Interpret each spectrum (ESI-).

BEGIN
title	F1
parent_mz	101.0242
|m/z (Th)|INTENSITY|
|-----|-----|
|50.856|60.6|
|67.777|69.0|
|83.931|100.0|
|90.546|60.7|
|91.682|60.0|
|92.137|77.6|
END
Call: Composition C4H5O3-; not identified further. May be an in-source fragment. Some main peaks are unassigned, so the spectrum may be mixed. The spectrum may be mixed. RT = 452 s Energy setting: 35.

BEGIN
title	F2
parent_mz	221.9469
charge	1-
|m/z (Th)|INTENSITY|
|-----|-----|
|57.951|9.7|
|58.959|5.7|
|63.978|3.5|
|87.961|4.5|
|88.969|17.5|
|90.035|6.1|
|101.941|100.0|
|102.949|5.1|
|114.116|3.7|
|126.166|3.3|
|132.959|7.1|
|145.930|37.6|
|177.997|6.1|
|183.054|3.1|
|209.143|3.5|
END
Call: Likely inorganic or metal-containing ion. RT = 453 s Energy setting: 35.

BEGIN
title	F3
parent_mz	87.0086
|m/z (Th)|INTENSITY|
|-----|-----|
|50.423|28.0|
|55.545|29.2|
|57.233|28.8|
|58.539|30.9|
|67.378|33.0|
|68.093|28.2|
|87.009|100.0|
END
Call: Ion formula probably C3H3O3-. This scan alone may not settle the call. Some main peaks are unassigned, so the spectrum may be mixed. RT = 455 s Energy setting: 35.

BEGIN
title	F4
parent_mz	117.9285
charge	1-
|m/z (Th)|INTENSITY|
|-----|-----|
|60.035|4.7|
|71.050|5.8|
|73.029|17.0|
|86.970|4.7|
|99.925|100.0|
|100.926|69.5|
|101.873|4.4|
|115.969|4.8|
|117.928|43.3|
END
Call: Likely inorganic or metal-containing ion. RT = 455 s Energy setting: 35.

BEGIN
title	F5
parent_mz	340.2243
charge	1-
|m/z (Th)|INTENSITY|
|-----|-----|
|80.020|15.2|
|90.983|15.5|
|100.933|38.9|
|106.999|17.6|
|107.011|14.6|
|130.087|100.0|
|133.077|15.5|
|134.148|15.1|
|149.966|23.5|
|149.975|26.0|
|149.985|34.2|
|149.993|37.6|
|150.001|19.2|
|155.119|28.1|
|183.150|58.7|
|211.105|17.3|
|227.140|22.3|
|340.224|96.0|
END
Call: [M-H]- of C17H31N3O4; probably diprotin A, CCC(C)C(N)C(=O)N1CCCC1C(=O)NC(C(=O)O)C(C)CC or a near isomer. RT = 456 s Energy setting: 35.

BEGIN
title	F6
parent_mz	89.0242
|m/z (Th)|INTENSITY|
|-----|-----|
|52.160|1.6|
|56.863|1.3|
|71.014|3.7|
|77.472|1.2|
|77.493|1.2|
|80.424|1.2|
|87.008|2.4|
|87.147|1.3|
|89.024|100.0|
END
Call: C3H5O3-; most likely C3H6O3 as [M-H]-. No structure assigned. RT = 456 s Energy setting: 35.

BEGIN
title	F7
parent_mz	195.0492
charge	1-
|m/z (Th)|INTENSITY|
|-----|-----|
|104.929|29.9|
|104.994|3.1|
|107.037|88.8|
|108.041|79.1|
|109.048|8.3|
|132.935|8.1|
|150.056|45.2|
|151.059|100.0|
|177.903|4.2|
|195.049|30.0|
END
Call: Composition C9H8NO4-; not identified further. What was isolated is the M+1 isotope of that ion. RT = 457 s Energy setting: 35.

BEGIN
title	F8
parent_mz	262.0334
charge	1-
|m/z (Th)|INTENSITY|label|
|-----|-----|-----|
|61.964|5.0||
|90.943|4.0||
|96.960|3.8||
|97.000|3.7||
|107.037|50.7|C6H5NO-•|
|108.045|10.3|C6H6NO-|
|126.997|4.6||
|150.056|100.0|C8H8NO2- (*c1cc(NC(C)=O)ccc1O)|
|151.930|4.4||
|175.080|4.7||
|194.045|85.6|C9H8NO4- loss of CHNaO2|
|205.873|4.4||
END
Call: Likely N-Acetyl Mesalazine, CC(=O)Nc1ccc(O)c(C(=O)O)c1 (C9H9NO4, [M-H+HCOONa]-). Another ion of the same compound would help confirm this. RT = 457 s Energy setting: 35.

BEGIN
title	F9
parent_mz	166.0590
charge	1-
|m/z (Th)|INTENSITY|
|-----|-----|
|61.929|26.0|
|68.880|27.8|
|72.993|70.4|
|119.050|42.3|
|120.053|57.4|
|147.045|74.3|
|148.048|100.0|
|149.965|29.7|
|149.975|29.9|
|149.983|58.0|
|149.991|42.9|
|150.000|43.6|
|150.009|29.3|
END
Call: Ion formula probably C9H9O3-. What was isolated is the M+1 isotope of that ion. RT = 457 s Energy setting: 35.

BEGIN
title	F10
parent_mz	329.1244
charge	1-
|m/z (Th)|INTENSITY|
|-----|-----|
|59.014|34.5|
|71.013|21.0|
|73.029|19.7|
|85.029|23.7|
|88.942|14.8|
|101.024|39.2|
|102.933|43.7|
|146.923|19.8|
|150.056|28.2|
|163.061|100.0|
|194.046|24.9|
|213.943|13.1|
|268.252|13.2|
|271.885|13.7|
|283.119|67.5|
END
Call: Composition C15H21O8-; not identified further. RT = 459 s Energy setting: 35.

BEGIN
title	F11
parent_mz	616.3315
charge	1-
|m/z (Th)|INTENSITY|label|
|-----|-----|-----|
|74.024|46.4|C2H4NO2-|
|115.051|21.1|C4H7N2O2-|
|118.051|11.2|C4H8NO3-|
|129.103|22.4|C6H13N2O-|
|155.083|14.3|C7H11N2O2-|
|168.114|13.4|C8H14N3O-|
|173.093|19.5|C7H13N2O3-|
|186.125|19.1|C8H16N3O2-|
|199.073|14.7||
|210.124|100.0|C10H16N3O2-|
|226.156|25.5|C11H20N3O2-|
|228.135|83.1|C10H18N3O3-|
|243.182|15.0|C11H23N4O2-|
|295.254|6.8||
|315.212|8.4||
|356.266|14.5|C17H34N5O3-|
|499.289|35.5||
|525.268|46.1||
|542.294|15.1|C23H40N7O8- loss of C3H6O2|
|572.305|18.0||
|599.303|9.4|C26H43N6O10- loss of NH3|
|616.331|87.2|C26H46N7O10- (precursor)|
END
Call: Ion formula probably C26H46N7O10-. RT = 459 s Energy setting: 35.

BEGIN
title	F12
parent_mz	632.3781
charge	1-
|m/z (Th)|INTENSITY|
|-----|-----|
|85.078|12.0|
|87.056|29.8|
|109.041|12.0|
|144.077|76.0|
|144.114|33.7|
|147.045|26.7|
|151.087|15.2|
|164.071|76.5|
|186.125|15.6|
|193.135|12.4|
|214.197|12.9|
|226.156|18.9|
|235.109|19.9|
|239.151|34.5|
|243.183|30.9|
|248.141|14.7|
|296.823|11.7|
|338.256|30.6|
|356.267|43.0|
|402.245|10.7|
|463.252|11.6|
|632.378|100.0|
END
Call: Formula: undetermined. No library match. RT = 459 s Energy setting: 35.

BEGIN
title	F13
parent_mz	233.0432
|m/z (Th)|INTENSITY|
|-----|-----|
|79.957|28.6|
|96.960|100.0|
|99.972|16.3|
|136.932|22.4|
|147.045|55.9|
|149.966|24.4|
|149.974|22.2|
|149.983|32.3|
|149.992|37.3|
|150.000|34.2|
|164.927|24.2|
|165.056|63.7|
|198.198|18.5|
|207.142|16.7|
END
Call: Composition C10H10NaO5-; not identified further. Another ion of the same compound would help confirm this. Some main peaks are unassigned, so the spectrum may be mixed. RT = 459 s Energy setting: 35.

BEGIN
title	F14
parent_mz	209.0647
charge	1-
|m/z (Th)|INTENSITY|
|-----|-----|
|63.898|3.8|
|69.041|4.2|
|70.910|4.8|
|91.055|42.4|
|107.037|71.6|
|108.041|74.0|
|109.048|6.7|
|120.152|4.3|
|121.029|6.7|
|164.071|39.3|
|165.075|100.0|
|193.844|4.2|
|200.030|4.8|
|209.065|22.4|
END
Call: Composition C10H10NO4-; not identified further. What was isolated is the M+1 isotope of that ion. RT = 460 s Energy setting: 35.

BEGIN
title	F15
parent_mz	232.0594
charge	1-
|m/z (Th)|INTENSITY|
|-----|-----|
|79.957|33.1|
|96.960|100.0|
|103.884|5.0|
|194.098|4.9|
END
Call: Likely inorganic or metal-containing ion. This scan alone may not settle the call. RT = 461 s Energy setting: 35.

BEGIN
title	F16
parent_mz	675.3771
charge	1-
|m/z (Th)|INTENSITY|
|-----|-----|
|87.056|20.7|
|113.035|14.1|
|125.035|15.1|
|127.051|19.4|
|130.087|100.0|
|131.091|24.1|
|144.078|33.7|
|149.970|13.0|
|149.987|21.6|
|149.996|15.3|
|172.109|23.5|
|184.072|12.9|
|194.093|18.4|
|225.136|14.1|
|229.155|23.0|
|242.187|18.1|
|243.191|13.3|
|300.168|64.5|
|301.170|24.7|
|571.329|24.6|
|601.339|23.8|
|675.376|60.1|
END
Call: Composition C29H52N7O11-; not identified further. What was isolated is the M+1 isotope of that ion. RT = 461 s Energy setting: 35.

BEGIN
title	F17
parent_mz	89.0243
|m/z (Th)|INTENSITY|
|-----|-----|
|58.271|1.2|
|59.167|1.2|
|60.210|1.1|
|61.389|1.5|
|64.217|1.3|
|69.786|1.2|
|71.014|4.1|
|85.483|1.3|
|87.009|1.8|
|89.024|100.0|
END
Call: Composition C3H5O3-; not identified further. This scan alone may not settle the call. RT = 461 s Energy setting: 35.

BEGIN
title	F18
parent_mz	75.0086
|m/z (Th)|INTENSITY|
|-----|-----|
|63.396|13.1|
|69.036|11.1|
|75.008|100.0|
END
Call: Composition C2H3O3-; not identified further. This scan alone may not settle the call. RT = 462 s Energy setting: 35.

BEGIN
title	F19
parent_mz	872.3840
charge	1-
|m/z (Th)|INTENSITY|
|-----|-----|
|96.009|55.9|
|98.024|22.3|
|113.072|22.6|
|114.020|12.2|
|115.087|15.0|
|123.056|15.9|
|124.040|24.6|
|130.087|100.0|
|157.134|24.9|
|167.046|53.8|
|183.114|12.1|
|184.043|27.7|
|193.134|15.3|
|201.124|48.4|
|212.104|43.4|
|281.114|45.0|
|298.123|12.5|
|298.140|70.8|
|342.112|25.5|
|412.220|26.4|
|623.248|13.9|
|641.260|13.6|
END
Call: Formula: undetermined. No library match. RT = 464 s Energy setting: 35.

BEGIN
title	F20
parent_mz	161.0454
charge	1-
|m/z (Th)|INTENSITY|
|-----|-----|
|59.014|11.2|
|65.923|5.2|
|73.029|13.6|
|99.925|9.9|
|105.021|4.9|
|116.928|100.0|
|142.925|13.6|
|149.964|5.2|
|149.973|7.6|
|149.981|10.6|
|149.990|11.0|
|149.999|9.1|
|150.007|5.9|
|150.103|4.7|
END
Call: Likely inorganic or metal-containing ion. The spectrum may be mixed. RT = 465 s Energy setting: 35.

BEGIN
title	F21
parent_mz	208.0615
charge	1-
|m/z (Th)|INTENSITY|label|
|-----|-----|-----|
|107.037|96.9|C6H5NO-•|
|108.045|8.4|C6H6NO-|
|164.071|100.0|C9H10NO2- loss of CO2|
|208.061|30.3|C10H10NO4- (precursor)|
END
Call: [M-H]- of C10H11NO4; best candidate, uncertain: 2-hydroxy-5-(propanoylamino)benzoic acid, CCC(=O)Nc1ccc(O)c(C(=O)O)c1. Class: Benzene and substituted derivatives. RT = 465 s Energy setting: 35.
Chance of each structure for C10H11NO4 [M-H]-: 2-hydroxy-5-(propanoylamino)benzoic acid, CCC(=O)Nc1ccc(O)c(C(=O)O)c1 (67%) | something else (33%)

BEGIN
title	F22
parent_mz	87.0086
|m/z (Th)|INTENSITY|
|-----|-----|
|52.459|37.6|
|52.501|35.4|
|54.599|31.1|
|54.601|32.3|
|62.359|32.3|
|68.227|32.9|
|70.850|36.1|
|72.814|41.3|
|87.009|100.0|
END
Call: Ion formula probably C3H3O3-. This scan alone may not settle the call. Some main peaks are unassigned, so the spectrum may be mixed. RT = 466 s Energy setting: 35.

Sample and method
Source: Homo sapiens
Acquired on: Thermo Fusion Tribrid Orbitrap
Preparation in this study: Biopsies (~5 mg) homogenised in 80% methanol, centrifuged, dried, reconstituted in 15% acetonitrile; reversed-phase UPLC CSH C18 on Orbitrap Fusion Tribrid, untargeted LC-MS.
Clinical group: ulcerative colitis
Treatment: before FMT-AID
Material: colon biopsy
Run details: sample source: Biopsy; factor: Pre-FMT
Study: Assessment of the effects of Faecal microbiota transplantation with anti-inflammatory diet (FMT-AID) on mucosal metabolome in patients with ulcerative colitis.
